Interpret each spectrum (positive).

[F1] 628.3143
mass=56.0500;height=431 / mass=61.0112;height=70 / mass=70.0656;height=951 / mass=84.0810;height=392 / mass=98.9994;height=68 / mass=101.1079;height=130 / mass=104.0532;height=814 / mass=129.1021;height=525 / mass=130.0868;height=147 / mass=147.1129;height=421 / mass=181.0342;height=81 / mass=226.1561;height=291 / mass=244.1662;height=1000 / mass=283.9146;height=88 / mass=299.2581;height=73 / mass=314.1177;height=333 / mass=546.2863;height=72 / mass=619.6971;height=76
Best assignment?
C27H46N7O8S+; most likely C27H45N7O8S as [M+H]+. No structure assigned. Class: Polypeptides. RT 91 s.
Ranked candidates for C27H45N7O8S [M+H]+: CSCCC(NC(=O)C(C)NC(=O)C1CCC(=O)N1)C(=O)NC(C)C(=O)N1CCCC1C(=O)NC(CCCCN)C(=O)O (in silico) (0.14); none of these (0.86)

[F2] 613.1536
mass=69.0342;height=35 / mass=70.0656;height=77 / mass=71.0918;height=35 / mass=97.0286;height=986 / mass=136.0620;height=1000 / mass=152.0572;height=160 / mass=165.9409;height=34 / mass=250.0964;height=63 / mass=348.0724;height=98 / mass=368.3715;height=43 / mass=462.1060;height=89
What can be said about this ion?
Fragment formulas: 152.0572 C5H6N5O+, 136.0620 C5H6N5+, 97.0286 C5H5O2+, 70.0656 C4H8N+. C20H26N10O11P+; most likely C20H25N10O11P as [M+H]+. No structure assigned. Class: Purine nucleotides. RT 66 s.
Ranked candidates for C20H25N10O11P [M+H]+: Nc1nc2c(ncn2C2OC(CO)C(OP(=O)(O)OCC3OC(n4cnc5c(N)ncnc54)C(O)C3O)C2O)c(=O)[nH]1 (0.14); Nc1nc2c(ncn2C2OC(CO)C(O)C2OP(=O)(O)OCC2OC(n3cnc4c(N)ncnc43)C(O)C2O)c(=O)[nH]1 (0.10); Nc1nc2c(ncn2C2OC(COP(=O)(O)OC3C(CO)OC(n4cnc5c(N)ncnc54)C3O)C(O)C2O)c(=O)[nH]1 (0.08); none of these (0.68)

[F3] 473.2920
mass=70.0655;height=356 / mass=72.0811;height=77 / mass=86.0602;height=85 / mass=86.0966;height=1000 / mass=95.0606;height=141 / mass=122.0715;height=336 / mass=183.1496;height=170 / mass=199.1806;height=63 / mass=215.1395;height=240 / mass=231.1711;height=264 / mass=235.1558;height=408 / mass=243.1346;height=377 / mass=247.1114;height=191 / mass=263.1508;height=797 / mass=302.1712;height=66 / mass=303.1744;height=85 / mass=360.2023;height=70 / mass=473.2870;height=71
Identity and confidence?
Low-mass fragments fit 122.0715 C6H8N3+, 95.0606 C5H7N2+, 86.0966 C5H12N+, 86.0602 C4H8NO+, 70.0655 C4H8N+. RT 260 s.

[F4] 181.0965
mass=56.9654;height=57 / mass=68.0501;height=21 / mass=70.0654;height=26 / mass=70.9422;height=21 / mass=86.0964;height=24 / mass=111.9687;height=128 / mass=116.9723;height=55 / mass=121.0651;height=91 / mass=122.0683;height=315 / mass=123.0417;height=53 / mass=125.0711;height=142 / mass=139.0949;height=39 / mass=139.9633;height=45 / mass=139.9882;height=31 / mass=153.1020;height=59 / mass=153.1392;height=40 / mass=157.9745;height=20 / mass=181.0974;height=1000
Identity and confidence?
Neutral losses: CO to 153.1020. Low-mass fragments fit 153.1020 C8H13N2O+, 125.0711 C6H9N2O+, 121.0651 C8H9O+, 86.0964 C5H12N+, 70.0654 C4H8N+. RT 198 s.

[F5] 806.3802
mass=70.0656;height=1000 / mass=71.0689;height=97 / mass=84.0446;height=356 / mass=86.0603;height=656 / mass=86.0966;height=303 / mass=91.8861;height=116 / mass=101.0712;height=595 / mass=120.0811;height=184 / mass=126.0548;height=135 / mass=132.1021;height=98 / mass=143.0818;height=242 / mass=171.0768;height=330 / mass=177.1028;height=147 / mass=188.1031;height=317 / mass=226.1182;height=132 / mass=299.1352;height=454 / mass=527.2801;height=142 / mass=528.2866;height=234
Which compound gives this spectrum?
Low-mass fragments fit 171.0768 C7H11N2O3+, 101.0712 C4H9N2O+, 86.0603 C4H8NO+, 84.0446 C4H6NO+, 70.0656 C4H8N+. RT 275 s.

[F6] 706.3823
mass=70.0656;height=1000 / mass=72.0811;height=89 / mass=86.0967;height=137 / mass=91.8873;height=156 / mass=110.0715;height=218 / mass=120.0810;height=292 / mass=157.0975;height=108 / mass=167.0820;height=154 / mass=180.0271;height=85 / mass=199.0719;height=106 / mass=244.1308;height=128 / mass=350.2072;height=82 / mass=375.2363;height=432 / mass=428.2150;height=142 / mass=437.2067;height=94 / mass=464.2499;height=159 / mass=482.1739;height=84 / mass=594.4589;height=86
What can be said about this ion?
Ion formula probably C38H52N5O8+. RT 271 s.

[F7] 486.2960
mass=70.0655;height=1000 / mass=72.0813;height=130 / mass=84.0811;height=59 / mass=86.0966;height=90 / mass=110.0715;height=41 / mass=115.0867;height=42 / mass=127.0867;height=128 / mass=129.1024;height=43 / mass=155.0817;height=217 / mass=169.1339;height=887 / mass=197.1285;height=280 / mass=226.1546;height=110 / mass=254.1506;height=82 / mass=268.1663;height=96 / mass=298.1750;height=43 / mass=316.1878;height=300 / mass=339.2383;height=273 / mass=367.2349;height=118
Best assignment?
Low-mass fragments fit 169.1339 C9H17N2O+, 155.0817 C7H11N2O2+, 127.0867 C6H11N2O+, 72.0813 C4H10N+, 70.0655 C4H8N+. RT 190 s.

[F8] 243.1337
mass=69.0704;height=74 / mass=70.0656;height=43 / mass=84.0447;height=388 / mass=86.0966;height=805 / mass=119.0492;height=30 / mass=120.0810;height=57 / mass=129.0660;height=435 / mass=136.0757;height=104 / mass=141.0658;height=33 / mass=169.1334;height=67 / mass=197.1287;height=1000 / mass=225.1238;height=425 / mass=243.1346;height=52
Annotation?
Neutral losses: H2O to 225.1238, CH2O2 to 197.1287. Assigned ions: 225.1238 C11H17N2O3+, 197.1287 C10H17N2O2+, 129.0660 C5H9N2O2+, 86.0966 C5H12N+. C11H19N2O4+; most likely C11H18N2O4 as [M+H]+. No structure assigned. Class: Carboxylic acids and derivatives. RT 171 s.
Ranked candidates for C11H18N2O4 [M+H]+: 3-(5-butan-2-yl-3,6-dioxopiperazin-2-yl)propanoic acid, CCC(C)C1NC(=O)C(CCC(=O)O)NC1=O (0.07); PyroglutamylIsoleucine, CCC(C)C(NC(=O)C1CCC(=O)N1)C(=O)O (0.06); Pyroglutamylleucine, CC(C)CC(NC(=O)C1CCC(=O)N1)C(=O)O (0.05); none of these (0.82)

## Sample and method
Sample origin: Sutterella wadsworthensis
MS platform: Q Exactive
Preparation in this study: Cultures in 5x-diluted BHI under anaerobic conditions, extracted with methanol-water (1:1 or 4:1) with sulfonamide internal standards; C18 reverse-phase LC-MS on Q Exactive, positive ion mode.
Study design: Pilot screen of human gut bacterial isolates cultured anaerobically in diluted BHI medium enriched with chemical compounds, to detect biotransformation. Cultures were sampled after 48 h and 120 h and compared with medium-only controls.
Time: 120 h
Setting: anaerobic culture
Method: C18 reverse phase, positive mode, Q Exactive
Extract: methanol-water (1:1)
Medium: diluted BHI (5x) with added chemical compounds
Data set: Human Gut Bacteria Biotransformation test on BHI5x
